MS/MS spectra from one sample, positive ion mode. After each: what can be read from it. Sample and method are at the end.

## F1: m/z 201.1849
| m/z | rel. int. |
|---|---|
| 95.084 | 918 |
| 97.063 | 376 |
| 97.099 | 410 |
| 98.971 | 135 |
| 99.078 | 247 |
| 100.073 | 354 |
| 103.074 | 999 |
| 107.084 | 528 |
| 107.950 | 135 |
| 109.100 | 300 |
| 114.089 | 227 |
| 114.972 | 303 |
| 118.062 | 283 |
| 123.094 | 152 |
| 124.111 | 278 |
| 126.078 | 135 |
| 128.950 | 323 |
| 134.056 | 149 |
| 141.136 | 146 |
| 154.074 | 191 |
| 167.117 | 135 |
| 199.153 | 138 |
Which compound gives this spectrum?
Ion formula probably C12H25O2+. Much of the strong signal is not assigned to this ion. tR 183 s.

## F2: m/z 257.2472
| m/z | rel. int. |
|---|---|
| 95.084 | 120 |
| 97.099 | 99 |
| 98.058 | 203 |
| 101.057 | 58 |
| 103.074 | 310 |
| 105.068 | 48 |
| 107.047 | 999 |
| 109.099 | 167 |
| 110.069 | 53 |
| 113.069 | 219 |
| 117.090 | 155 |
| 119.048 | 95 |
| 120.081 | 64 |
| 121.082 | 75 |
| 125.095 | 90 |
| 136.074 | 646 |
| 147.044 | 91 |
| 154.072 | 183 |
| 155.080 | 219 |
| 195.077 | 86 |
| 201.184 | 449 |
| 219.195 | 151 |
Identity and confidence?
Ion formula probably C16H33O2+. This scan alone may not settle the call. Much of the strong signal is not assigned to this ion. tR 96 s.

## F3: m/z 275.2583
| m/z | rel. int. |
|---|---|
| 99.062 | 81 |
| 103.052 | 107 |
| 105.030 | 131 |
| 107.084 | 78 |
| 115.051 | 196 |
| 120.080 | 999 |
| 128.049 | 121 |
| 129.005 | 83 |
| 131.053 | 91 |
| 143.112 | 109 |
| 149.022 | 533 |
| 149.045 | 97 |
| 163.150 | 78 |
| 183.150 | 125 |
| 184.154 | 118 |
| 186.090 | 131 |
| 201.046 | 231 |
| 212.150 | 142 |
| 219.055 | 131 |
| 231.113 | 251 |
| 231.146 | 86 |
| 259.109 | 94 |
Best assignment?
Formula: undetermined. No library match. tR 102 s.

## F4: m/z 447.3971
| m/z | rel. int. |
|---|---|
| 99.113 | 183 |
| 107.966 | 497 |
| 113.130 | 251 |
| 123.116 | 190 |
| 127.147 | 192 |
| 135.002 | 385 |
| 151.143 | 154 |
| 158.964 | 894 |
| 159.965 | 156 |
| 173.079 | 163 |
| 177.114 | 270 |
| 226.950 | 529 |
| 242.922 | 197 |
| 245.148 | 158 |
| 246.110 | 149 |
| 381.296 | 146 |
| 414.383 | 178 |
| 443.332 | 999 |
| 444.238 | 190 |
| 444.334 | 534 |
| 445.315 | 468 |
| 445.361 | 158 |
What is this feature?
Ion formula probably C26H56O3P+. This ion alone may not settle the call. Much of the strong signal is not assigned to this ion. tR 869 s.

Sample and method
Organism: Xenorhabdus
Instrument: impact
Preparation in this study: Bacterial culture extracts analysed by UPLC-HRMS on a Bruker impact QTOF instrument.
Dataset: Xenorhabdus Photorhabdus GoetheUni
Keywords: Xenorhabdus, Photorhabus
